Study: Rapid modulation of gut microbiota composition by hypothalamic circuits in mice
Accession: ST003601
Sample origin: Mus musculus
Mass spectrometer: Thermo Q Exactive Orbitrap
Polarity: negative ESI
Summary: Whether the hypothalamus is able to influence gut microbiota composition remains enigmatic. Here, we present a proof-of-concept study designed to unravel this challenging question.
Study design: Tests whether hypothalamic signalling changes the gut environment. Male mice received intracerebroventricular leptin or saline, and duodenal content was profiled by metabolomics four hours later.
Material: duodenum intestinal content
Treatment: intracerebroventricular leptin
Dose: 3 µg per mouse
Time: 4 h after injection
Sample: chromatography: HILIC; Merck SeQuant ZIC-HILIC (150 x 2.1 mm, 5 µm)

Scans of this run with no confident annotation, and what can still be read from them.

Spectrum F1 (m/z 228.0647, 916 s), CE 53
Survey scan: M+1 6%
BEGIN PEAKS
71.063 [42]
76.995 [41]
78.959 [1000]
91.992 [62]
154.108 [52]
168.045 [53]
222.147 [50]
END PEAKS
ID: Formula candidates: C6H15NO6P- 0.18.

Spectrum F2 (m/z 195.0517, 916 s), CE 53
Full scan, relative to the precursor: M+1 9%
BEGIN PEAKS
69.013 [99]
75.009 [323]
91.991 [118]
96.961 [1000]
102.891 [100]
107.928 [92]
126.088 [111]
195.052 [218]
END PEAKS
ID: Ion formula probably C6H11O7-. A better scan would help confirm this. Much of the strong signal is not assigned to this ion.

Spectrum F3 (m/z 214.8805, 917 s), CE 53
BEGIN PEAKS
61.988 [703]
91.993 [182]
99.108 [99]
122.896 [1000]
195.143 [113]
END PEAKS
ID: Reads as inorganic or metal-containing ion. A better scan would help confirm this. (p = 0.78)

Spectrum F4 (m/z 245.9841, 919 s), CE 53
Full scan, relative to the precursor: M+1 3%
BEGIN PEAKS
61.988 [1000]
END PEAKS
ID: Formula candidates: C4H9NO7PS- 0.24.

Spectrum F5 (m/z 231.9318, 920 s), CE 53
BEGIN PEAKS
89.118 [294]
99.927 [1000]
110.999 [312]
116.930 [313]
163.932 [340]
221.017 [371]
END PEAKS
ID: Reads as inorganic or metal-containing ion. A better scan would help confirm this. (p = 0.78)

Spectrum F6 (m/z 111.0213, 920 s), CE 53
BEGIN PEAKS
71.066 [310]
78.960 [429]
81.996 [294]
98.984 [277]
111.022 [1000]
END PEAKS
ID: Reads as inorganic or metal-containing ion. A better scan would help confirm this. (p = 0.78)

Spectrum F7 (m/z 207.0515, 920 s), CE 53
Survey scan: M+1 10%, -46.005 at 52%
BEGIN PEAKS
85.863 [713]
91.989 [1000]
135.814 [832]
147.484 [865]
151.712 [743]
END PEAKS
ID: Ion formula C7H11O7-; adduct and structure open. A better scan would help confirm this. Much of the strong signal is not assigned to this ion.

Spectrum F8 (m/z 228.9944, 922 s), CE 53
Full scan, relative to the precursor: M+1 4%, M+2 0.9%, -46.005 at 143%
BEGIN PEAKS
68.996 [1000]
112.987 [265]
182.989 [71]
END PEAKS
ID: Ion formula probably C4H3F6O4-. (p = 0.84).
Fragment ions: 68.996: CF3-; 182.989: C3HF6O2-
